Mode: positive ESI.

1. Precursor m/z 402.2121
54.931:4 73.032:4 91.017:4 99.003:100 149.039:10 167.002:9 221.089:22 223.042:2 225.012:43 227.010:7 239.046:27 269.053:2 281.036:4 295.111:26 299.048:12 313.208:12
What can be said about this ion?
Likely siloxane background ion. A better scan would help confirm this. (p = 0.93). Eluted at 56.3 min.

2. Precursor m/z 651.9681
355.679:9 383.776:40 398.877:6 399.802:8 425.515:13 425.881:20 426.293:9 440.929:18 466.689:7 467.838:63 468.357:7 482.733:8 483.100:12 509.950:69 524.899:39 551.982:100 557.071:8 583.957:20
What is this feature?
Likely inorganic or metal-containing ion. (p = 0.65). Eluted at 56.3 min.

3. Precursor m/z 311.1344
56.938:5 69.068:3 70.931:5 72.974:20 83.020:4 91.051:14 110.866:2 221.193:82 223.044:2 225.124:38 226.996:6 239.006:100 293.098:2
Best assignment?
Likely siloxane background ion. A better scan would help confirm this. (p = 0.93). Eluted at 56.3 min.

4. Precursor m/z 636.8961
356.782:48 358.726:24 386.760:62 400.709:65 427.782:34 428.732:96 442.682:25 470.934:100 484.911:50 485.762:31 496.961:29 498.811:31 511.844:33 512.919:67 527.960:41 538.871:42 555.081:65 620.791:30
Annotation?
Likely inorganic or metal-containing ion. (p = 0.65). Eluted at 56.3 min.

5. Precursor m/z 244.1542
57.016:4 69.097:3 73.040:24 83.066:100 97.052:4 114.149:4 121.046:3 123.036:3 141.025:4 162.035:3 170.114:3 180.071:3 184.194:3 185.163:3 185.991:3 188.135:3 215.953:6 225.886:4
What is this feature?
Ion formula probably C12H22NO4+. Some main peaks are unassigned, so the spectrum may be mixed. Eluted at 56.3 min.

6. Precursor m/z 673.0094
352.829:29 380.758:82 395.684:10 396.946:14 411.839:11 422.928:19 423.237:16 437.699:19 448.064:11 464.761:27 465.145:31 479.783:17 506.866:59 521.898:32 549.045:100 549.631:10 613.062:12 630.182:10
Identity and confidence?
Likely inorganic or metal-containing ion. (p = 0.65). Eluted at 56.3 min.

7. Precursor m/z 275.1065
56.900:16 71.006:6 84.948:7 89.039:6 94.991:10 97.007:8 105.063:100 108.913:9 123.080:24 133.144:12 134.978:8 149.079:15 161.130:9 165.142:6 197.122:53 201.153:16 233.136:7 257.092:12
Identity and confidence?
Unknown. Eluted at 56.3 min.

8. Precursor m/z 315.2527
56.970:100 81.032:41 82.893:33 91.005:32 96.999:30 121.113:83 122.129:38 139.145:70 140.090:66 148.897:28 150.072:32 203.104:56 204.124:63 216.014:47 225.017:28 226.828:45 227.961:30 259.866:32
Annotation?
Ion formula probably C18H35O4+. Some main peaks are unassigned, so the spectrum may be mixed. Eluted at 56.3 min.

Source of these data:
Organism or sample type: Homo sapiens
Acquired on: Orbitrap Eclipse
Study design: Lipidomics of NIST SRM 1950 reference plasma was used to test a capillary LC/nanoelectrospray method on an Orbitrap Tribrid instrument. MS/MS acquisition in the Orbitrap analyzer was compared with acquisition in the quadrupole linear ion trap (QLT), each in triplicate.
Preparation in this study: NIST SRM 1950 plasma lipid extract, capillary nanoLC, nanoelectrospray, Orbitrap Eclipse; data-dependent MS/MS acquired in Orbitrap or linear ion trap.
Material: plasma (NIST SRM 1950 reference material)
Method: MS/MS in quadrupole linear ion trap
Study: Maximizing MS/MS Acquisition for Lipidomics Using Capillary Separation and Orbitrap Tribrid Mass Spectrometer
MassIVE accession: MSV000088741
